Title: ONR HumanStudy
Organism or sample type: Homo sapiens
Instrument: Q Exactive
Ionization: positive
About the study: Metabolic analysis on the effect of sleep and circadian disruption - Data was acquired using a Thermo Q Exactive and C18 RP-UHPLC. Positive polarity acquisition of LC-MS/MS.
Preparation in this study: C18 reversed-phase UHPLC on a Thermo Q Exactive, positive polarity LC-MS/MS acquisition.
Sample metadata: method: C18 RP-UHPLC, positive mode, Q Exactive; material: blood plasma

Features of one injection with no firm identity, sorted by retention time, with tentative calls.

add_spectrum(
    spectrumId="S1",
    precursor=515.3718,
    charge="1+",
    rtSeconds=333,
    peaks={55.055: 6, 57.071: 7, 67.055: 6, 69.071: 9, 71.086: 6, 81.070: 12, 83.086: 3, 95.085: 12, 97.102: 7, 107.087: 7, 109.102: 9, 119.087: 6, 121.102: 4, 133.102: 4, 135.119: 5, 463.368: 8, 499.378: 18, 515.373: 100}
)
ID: Tentative composition C32H51O5+.

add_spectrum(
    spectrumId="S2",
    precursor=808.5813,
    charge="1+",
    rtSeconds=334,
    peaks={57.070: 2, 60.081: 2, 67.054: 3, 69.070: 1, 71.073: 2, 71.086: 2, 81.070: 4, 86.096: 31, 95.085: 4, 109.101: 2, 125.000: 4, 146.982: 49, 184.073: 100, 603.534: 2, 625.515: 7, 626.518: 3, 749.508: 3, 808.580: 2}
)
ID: Tentative composition C44H84NNaO8P+. Estimated probability 0.52.
Peak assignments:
81.070 C6H9+
86.096 C5H12N+
146.982 C2H5NaO4P+
808.580 C44H84NNaO8P+ precursor

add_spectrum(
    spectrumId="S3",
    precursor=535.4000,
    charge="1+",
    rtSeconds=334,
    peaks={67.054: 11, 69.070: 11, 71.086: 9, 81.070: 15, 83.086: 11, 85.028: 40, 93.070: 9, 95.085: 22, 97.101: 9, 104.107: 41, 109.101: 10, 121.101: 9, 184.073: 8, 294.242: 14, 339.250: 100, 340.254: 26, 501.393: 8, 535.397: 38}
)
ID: By mass alone: 121.101 C9H13+, 109.101 C8H13+, 104.107 C5H14NO+, 97.101 C7H13+, 95.085 C7H11+, 93.070 C7H9+, 85.028 C4H5O2+, 83.086 C6H11+, 81.070 C6H9+, 71.086 C5H11+, 69.070 C5H9+, 67.054 C5H7+. Possible markers: 104.107 (choline).

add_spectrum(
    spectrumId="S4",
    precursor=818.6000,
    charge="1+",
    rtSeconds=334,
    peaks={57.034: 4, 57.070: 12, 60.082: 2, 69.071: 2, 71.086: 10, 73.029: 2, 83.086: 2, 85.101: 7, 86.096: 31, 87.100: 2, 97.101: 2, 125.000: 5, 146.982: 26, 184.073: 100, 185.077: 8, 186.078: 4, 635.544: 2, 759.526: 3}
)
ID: C48H85NO7P+; most likely C48H84NO7P as [M+H]+. No structure assigned. Class: Glycerophospholipids. This scan alone may not settle the call. Estimated probability 0.74.
Peak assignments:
57.070 C4H9+
71.086 C5H11+
85.101 C6H13+
86.096 C5H12N+
125.000 C2H6O4P+
184.073 C5H15NO4P+

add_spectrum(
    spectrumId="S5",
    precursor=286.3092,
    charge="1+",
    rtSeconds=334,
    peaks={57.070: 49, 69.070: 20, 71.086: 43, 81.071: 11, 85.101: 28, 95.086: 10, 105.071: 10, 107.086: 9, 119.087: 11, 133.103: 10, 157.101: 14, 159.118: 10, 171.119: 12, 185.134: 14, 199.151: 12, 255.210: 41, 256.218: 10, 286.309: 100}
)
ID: Tentative composition C18H40NO+. This scan alone may not settle the call.

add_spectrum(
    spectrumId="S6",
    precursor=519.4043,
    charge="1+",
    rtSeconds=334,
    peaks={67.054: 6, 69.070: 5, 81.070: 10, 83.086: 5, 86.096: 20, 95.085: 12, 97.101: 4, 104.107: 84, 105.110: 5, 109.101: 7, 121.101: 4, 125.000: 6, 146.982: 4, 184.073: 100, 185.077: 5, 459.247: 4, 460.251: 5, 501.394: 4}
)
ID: By mass alone: 109.101 C8H13+, 104.107 C5H14NO+, 95.085 C7H11+, 86.096 C5H12N+, 81.070 C6H9+, 69.070 C5H9+, 67.054 C5H7+. Possible markers: 104.107 (choline).

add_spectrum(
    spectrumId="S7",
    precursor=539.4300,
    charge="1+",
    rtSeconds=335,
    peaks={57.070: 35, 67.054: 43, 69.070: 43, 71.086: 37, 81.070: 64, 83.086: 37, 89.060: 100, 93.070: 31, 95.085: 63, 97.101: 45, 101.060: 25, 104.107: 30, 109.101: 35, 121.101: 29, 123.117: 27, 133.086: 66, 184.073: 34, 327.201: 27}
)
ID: By mass alone: 133.086 C6H13O3+, 123.117 C9H15+, 121.101 C9H13+, 109.101 C8H13+, 104.107 C5H14NO+, 97.101 C7H13+, 95.085 C7H11+, 93.070 C7H9+, 89.060 C4H9O2+, 83.086 C6H11+, 81.070 C6H9+, 71.086 C5H11+, 69.070 C5H9+, 67.054 C5H7+, 57.070 C4H9+. Possible markers: 133.086 (polyethylene glycol unit), 104.107 (choline), 89.060 (polyethylene glycol unit).

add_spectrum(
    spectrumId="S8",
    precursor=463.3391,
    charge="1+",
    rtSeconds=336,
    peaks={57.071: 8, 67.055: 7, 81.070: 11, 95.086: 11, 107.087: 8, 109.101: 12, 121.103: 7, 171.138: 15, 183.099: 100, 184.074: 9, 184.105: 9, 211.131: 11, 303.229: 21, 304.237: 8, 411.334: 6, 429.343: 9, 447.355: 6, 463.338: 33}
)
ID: By mass alone: 109.101 C8H13+, 95.086 C7H11+, 81.070 C6H9+, 67.055 C5H7+, 57.071 C4H9+.

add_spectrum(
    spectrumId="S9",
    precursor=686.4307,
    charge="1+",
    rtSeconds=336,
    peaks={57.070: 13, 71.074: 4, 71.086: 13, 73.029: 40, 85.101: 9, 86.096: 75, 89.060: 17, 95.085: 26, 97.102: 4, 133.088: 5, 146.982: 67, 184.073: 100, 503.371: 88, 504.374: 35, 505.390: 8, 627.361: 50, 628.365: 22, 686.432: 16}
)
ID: By mass alone: 95.085 C7H11+, 89.060 C4H9O2+, 86.096 C5H12N+, 85.101 C6H13+, 73.029 C3H5O2+, 71.086 C5H11+, 57.070 C4H9+. Possible markers: 89.060 (polyethylene glycol unit).

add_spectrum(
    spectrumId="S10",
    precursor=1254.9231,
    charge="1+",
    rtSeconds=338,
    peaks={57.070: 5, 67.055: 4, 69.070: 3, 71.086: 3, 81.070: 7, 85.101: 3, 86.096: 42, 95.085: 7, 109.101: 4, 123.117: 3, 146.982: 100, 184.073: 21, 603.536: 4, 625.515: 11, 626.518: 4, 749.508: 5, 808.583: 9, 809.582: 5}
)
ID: By mass alone: 95.085 C7H11+, 86.096 C5H12N+, 81.070 C6H9+.

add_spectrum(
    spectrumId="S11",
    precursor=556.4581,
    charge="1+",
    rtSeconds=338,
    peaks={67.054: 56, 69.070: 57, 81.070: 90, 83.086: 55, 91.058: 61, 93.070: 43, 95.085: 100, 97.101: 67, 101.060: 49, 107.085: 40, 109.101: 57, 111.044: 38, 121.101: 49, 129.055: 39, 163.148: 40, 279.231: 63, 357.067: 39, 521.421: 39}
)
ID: Tentative composition C32H62NO6+. This scan alone may not settle the call. Estimated probability 0.72.
Peak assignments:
67.054 C5H7+
69.070 C5H9+
81.070 C6H9+
83.086 C6H11+
93.070 C7H9+
95.085 C7H11+
97.101 C7H13+
101.060 C5H9O2+
107.085 C8H11+
109.101 C8H13+
111.044 C6H7O2+
121.101 C9H13+
129.055 C6H9O3+
163.148 C12H19+
279.231 C18H31O2+
521.421 C32H57O5+ loss of H2O + NH3

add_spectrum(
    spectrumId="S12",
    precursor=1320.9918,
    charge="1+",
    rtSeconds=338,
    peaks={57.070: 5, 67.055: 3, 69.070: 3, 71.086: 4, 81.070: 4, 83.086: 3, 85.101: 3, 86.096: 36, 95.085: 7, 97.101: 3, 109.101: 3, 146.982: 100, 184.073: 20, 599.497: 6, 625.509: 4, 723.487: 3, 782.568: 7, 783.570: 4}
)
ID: By mass alone: 95.085 C7H11+, 86.096 C5H12N+.

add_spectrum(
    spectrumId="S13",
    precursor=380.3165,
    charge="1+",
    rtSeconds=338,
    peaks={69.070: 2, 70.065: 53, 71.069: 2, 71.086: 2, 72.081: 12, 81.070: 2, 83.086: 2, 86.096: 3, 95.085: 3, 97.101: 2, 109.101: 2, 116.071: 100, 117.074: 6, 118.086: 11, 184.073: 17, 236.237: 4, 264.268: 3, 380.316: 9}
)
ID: A weak lead: FA 18:2 amide of valine, C23H41NO3, [M+H]+. Estimated probability 0.58.
Peak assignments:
70.065 C4H8N+
72.081 C4H10N+
116.071 C5H10NO2+
118.086 C5H12NO2+
380.316 C23H42NO3+ precursor

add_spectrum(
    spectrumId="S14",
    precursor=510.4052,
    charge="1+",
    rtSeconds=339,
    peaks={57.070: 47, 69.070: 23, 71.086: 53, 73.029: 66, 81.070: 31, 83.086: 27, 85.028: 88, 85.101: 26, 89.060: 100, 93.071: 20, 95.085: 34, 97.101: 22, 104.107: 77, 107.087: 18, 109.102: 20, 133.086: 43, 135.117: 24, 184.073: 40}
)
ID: By mass alone: 135.117 C10H15+, 104.107 C5H14NO+, 97.101 C7H13+, 95.085 C7H11+, 93.071 C7H9+, 89.060 C4H9O2+, 85.101 C6H13+, 85.028 C4H5O2+, 83.086 C6H11+, 81.070 C6H9+, 73.029 C3H5O2+, 71.086 C5H11+, 69.070 C5H9+, 57.070 C4H9+. Possible markers: 104.107 (choline), 89.060 (polyethylene glycol unit).

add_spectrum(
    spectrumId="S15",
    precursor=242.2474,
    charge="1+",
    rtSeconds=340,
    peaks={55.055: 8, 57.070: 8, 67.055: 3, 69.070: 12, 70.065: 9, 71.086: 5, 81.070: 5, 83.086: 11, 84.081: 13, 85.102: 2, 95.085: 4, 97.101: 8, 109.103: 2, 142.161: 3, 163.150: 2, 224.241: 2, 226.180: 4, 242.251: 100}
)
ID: Ranked ion formulas (unconfirmed): C15H32NO+ 0.77. The first would be C15H31NO as [M+H]+. Under C15H32NO+: assigned ions: 97.101 C7H13+, 95.085 C7H11+, 85.102 C6H13+, 84.081 C5H10N+, 83.086 C6H11+, 81.070 C6H9+, 71.086 C5H11+, 70.065 C4H8N+, 69.070 C5H9+, 67.055 C5H7+, 57.070 C4H9+, 55.055 C4H7+.

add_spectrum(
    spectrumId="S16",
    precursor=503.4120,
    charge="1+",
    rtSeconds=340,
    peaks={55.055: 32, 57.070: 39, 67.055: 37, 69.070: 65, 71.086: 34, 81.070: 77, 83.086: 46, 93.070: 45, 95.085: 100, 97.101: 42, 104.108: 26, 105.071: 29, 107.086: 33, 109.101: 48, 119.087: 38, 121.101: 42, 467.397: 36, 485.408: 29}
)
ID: Tentative composition C32H55O4+. This scan alone may not settle the call. Estimated probability 0.72.
Peak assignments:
55.055 C4H7+
57.070 C4H9+
67.055 C5H7+
69.070 C5H9+
71.086 C5H11+
81.070 C6H9+
83.086 C6H11+
93.070 C7H9+
95.085 C7H11+
97.101 C7H13+
107.086 C8H11+
109.101 C8H13+
121.101 C9H13+

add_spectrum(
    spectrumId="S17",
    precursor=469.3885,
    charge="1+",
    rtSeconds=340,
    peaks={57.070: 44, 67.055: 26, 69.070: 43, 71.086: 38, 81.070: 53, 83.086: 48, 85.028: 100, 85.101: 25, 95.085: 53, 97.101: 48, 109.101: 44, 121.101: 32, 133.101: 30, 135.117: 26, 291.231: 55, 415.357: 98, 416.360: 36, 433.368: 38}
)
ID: Losses from the precursor: 2 H2O to 433.368, 3 H2O to 415.357. Ranked ion formulas (unconfirmed): C28H53O5+ 0.77. The first would be C28H52O5 as [M+H]+. Under C28H53O5+: peaks explained: 433.368 C28H49O3+, 415.357 C28H47O2+, 135.117 C10H15+, 133.101 C10H13+, 121.101 C9H13+, 109.101 C8H13+, 97.101 C7H13+, 95.085 C7H11+, 85.101 C6H13+, 85.028 C4H5O2+, 83.086 C6H11+, 81.070 C6H9+, 71.086 C5H11+, 69.070 C5H9+, 67.055 C5H7+, 57.070 C4H9+.

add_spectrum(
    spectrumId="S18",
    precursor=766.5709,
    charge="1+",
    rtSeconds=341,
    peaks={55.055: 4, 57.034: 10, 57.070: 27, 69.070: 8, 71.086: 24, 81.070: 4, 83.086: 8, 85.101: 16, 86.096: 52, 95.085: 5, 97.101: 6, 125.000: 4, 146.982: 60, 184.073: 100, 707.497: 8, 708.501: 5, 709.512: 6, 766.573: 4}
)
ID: Tentative composition C44H81NO7P+. Class: Glycerophospholipids. Estimated probability 0.79.
Peak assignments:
57.034 C3H5O+
57.070 C4H9+
69.070 C5H9+
71.086 C5H11+
83.086 C6H11+
85.101 C6H13+
86.096 C5H12N+
95.085 C7H11+
97.101 C7H13+
184.073 C5H15NO4P+
707.497 C41H72O7P+ loss of C3H9N
709.512 C41H74O7P+ loss of C3H7N
766.573 C44H81NO7P+ precursor

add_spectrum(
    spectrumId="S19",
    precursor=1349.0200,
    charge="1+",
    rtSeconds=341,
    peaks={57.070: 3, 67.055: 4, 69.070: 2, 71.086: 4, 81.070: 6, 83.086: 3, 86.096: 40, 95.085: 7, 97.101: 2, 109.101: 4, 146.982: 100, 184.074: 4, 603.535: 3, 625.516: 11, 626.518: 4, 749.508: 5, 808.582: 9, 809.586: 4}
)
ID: By mass alone: 95.085 C7H11+, 86.096 C5H12N+, 81.070 C6H9+.

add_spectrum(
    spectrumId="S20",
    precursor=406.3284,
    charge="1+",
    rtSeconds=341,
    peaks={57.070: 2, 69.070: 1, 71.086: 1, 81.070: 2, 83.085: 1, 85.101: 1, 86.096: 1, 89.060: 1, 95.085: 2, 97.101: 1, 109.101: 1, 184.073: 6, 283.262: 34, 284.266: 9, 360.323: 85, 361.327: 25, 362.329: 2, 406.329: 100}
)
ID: C23H45NNaO3+; most likely C23H45NO3 as [M+Na]+. No structure assigned. This ion alone may not settle the call. Estimated probability 0.87.
Peak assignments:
283.262 C18H35O2+
360.323 C22H43NNaO+ loss of CH2O2
406.329 C23H45NNaO3+ precursor

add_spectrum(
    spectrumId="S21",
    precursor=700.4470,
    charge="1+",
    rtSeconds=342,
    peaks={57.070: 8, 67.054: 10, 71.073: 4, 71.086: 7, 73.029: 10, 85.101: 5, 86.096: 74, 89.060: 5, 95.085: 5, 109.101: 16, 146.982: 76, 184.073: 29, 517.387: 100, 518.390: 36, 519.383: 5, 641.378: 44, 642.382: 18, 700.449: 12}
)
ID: Probably PC 27:1;O, C35H68NO9P, as [M+Na]+. Estimated probability 0.72.
Peak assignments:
57.070 C4H9+
67.054 C5H7+
71.086 C5H11+
73.029 C3H5O2+
85.101 C6H13+
86.096 C5H12N+
95.085 C7H11+
109.101 C8H13+
146.982 C2H5NaO4P+
641.378 C32H59NaO9P+ loss of C3H9N
700.449 C35H68NNaO9P+ precursor

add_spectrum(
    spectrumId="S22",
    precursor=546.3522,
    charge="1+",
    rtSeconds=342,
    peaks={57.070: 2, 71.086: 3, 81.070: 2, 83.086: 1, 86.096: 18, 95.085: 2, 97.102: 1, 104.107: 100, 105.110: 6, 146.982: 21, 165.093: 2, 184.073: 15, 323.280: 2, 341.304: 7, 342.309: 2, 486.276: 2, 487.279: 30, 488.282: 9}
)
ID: C26H54NNaO7P+; most likely C26H54NO7P as [M+Na]+. No structure assigned. Class: Glycerophospholipids. Estimated probability 0.97.
Peak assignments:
86.096 C5H12N+
104.107 C5H14NO+
146.982 C2H5NaO4P+
341.304 C21H41O3+
487.279 C23H45NaO7P+ loss of C3H9N

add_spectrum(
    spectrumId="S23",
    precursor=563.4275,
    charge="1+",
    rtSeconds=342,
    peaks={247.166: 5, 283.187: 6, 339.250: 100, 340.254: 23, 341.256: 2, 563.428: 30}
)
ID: Tentative composition C32H60NaO6+. Estimated probability 0.59.
Peak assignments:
247.166 C14H24NaO2+
283.187 C14H28NaO4+
339.250 C18H36NaO4+
563.428 C32H60NaO6+ precursor

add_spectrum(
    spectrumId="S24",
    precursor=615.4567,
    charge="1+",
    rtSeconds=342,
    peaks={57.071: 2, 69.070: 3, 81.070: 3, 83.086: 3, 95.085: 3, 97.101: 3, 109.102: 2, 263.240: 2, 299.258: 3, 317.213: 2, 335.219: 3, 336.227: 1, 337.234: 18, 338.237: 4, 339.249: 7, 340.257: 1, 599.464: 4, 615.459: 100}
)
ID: By mass alone: 97.101 C7H13+, 95.085 C7H11+, 83.086 C6H11+, 81.070 C6H9+, 69.070 C5H9+, 57.071 C4H9+. Ranked ion formulas (unconfirmed): C33H63N2O8+ 0.20.

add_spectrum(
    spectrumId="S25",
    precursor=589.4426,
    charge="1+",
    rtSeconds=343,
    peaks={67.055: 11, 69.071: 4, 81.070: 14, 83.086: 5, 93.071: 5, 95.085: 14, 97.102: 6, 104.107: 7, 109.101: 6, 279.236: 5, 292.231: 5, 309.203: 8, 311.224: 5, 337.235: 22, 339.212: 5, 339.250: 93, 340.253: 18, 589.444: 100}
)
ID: By mass alone: 109.101 C8H13+, 104.107 C5H14NO+, 95.085 C7H11+, 93.071 C7H9+, 83.086 C6H11+, 81.070 C6H9+, 67.055 C5H7+.
